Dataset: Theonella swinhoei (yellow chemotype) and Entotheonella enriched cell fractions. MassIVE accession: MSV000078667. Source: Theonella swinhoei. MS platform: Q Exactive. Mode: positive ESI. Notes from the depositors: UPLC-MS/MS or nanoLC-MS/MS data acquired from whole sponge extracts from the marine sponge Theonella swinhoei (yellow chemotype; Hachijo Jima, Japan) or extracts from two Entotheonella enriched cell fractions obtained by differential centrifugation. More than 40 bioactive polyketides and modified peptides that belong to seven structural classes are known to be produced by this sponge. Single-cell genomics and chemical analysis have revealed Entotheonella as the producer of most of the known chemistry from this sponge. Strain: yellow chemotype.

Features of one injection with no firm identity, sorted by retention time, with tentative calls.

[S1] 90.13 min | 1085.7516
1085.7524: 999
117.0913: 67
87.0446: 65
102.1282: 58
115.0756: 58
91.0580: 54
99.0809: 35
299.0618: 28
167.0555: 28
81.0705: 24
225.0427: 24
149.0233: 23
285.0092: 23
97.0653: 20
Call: Small ions: 102.1282 C6H16N+, 87.0446 C4H7O2+, 81.0705 C6H9+. No formula scored well. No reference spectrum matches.

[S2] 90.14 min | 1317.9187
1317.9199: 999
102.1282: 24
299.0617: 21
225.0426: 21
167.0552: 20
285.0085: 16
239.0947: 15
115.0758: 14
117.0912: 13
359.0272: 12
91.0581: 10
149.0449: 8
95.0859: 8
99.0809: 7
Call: Likely siloxane background ion. Estimated probability 0.95.

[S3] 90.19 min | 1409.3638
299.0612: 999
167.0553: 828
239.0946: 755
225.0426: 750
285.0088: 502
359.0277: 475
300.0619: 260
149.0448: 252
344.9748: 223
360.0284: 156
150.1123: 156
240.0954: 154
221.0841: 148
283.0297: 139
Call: Likely siloxane background ion. Estimated probability 0.95.

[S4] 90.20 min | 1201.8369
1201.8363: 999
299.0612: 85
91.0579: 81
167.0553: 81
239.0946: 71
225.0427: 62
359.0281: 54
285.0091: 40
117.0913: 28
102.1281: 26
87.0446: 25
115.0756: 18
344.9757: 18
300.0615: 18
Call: Likely siloxane background ion. Estimated probability 0.95.

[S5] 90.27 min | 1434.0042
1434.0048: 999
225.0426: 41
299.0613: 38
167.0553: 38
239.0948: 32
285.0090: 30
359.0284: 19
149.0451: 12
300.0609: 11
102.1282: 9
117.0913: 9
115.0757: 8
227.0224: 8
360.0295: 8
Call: Likely siloxane background ion. Estimated probability 0.95.

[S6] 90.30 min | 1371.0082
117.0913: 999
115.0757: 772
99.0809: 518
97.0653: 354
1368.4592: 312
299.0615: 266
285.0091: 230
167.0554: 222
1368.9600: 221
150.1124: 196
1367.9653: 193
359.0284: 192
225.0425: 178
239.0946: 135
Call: Small ions: 150.1124 C6H16NO3+. No formula scored well. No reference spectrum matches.

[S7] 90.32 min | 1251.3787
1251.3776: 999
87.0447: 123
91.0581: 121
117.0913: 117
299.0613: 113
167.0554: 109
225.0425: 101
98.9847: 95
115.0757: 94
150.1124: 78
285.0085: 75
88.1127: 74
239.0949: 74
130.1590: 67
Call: Small ions: 150.1124 C6H16NO3+, 130.1590 C8H20N+, 88.1127 C5H14N+, 87.0447 C4H7O2+. No formula scored well. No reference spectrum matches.

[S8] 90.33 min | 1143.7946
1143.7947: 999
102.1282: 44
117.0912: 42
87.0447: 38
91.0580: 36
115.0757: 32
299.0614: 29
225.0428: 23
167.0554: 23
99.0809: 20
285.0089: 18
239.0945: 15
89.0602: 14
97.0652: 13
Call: Small ions: 102.1282 C6H16N+, 89.0602 C4H9O2+, 87.0447 C4H7O2+. Commonly read as 89.0602 (polyethylene glycol unit), though other structures fit. No formula scored well. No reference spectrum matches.

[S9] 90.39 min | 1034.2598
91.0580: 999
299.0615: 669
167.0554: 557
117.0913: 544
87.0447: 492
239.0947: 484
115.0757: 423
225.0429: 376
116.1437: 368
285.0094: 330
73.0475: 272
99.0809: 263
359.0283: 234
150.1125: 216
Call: Small ions: 150.1125 C6H16NO3+, 116.1437 C7H18N+, 87.0447 C4H7O2+. No formula scored well. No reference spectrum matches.

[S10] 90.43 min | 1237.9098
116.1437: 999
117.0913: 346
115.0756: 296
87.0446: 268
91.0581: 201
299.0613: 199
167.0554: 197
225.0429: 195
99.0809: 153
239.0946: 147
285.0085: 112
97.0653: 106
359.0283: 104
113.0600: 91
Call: Small ions: 116.1437 C7H18N+, 87.0446 C4H7O2+. No formula scored well. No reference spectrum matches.

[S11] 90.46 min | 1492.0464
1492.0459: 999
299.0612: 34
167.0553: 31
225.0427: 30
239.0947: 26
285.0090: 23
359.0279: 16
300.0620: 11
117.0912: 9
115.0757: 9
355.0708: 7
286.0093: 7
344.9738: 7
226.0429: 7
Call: Likely siloxane background ion. Estimated probability 0.95.

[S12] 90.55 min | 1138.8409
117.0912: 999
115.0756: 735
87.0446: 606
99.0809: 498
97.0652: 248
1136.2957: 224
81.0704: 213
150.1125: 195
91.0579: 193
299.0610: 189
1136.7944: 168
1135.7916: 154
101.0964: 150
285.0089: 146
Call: Ion formula probably C57H120NO20+. The call may need more than this one scan. Estimated probability 0.52.
Possible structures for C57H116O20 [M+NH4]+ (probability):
  CC(O)COC(C)COC(C)COC(C)COC(C)COC(C)COC(C)COC(C)COC(C)COC(C)COC(C)COC(C)COC(C)COC(C)COC(C)COC(C)COC(C)COC(C)COC(C)CO (25%)
  something else (75%)
Assigned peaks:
  m/z 81.0704 C6H9+
  m/z 87.0446 C4H7O2+
  m/z 97.0652 C6H9O+
  m/z 99.0809 C6H11O+
  m/z 101.0964 C6H13O+
  m/z 115.0756 C6H11O2+
  m/z 117.0912 C6H13O2+
  m/z 150.1125 C6H16NO3+
  m/z 285.0089 C7H9O12+

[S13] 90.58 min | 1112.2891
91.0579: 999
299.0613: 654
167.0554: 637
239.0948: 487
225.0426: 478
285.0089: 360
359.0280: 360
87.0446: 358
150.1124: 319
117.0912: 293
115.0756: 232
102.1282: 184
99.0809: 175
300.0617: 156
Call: Likely siloxane background ion. Estimated probability 0.95.

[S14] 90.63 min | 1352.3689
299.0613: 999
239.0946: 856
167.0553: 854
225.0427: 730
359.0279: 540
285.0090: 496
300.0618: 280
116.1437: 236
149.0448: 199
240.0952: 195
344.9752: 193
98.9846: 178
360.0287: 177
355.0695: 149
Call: Likely siloxane background ion. Estimated probability 0.95.

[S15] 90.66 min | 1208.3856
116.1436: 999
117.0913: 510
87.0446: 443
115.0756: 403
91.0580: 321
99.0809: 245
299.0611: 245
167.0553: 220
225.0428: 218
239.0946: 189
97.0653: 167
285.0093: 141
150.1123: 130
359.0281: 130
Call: Small ions: 150.1123 C6H16NO3+, 116.1436 C7H18N+, 87.0446 C4H7O2+. No formula scored well. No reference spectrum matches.

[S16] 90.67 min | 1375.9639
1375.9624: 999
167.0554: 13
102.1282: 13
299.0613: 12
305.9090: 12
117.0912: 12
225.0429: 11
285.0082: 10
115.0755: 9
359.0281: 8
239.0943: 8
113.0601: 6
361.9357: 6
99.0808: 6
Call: Likely siloxane background ion. Estimated probability 0.95.

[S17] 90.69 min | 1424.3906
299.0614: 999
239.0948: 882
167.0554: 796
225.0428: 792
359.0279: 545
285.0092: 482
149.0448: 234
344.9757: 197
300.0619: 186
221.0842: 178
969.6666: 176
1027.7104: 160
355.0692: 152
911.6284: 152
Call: Likely siloxane background ion. Estimated probability 0.95.

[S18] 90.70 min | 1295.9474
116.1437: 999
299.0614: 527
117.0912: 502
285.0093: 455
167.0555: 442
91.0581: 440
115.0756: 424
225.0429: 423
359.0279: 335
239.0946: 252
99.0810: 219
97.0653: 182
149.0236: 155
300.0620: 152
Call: Small ions: 116.1437 C7H18N+. No formula scored well. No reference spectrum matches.

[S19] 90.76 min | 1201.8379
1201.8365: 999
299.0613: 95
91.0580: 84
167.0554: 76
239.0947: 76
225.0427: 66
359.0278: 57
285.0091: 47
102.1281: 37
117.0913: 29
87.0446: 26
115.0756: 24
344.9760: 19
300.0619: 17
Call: Likely siloxane background ion. Estimated probability 0.95.

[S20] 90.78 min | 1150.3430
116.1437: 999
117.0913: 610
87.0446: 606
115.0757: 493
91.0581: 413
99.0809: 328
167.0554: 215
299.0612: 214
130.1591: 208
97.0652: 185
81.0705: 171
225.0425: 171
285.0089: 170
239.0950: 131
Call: Small ions: 130.1591 C8H20N+, 116.1437 C7H18N+, 87.0446 C4H7O2+, 81.0705 C6H9+. No formula scored well. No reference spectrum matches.

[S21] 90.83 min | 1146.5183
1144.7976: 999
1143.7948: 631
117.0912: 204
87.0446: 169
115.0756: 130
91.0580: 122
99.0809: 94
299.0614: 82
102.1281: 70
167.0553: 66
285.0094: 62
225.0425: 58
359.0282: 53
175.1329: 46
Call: Small ions: 102.1281 C6H16N+, 87.0446 C4H7O2+. No formula scored well. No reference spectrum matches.

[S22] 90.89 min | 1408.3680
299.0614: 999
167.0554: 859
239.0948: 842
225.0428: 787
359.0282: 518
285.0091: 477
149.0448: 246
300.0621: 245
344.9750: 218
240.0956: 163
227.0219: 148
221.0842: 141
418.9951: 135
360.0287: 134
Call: Likely siloxane background ion. Estimated probability 0.95.

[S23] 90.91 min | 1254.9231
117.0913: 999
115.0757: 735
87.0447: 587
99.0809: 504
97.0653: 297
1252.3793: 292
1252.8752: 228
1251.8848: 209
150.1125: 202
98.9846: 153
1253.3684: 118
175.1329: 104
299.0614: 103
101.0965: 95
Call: Small ions: 150.1125 C6H16NO3+, 87.0447 C4H7O2+. No formula scored well. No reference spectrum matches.

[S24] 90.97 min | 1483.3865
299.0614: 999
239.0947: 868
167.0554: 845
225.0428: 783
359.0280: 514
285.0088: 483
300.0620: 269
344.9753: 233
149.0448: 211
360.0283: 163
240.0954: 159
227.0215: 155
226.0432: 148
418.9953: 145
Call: Likely siloxane background ion. Estimated probability 0.95.

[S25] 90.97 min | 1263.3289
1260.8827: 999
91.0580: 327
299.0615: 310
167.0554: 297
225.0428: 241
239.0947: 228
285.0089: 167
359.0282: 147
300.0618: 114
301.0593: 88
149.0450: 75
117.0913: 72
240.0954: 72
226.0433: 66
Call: Likely siloxane background ion. Estimated probability 0.95.

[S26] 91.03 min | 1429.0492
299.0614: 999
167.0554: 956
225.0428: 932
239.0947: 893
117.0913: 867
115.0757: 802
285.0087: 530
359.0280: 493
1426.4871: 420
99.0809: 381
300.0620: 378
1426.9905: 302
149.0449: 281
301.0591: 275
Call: No formula scored well. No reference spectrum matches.

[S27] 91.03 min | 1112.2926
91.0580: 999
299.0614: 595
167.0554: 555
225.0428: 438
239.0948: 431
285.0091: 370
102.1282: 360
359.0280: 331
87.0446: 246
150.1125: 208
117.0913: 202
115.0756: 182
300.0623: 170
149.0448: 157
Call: Small ions: 150.1125 C6H16NO3+, 102.1282 C6H16N+, 87.0446 C4H7O2+. No formula scored well. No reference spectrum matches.

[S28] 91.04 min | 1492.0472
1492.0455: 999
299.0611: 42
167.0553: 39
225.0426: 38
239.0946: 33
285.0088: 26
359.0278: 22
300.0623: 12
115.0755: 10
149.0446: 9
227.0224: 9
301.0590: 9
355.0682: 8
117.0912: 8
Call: Likely siloxane background ion. Estimated probability 0.95.

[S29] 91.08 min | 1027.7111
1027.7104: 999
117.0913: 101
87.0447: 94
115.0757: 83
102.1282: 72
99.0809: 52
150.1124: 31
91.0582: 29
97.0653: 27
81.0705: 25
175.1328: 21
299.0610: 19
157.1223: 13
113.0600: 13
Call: Ion formula probably C51H104NaO18+. Estimated probability 0.50.
Assigned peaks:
  m/z 81.0705 C6H9+
  m/z 87.0447 C4H7O2+
  m/z 97.0653 C6H9O+
  m/z 99.0809 C6H11O+
  m/z 113.0600 C6H9O2+
  m/z 115.0757 C6H11O2+
  m/z 117.0913 C6H13O2+
  m/z 157.1223 C9H17O2+
  m/z 175.1328 C9H19O3+
  m/z 1027.7104 C51H104NaO18+ (precursor)
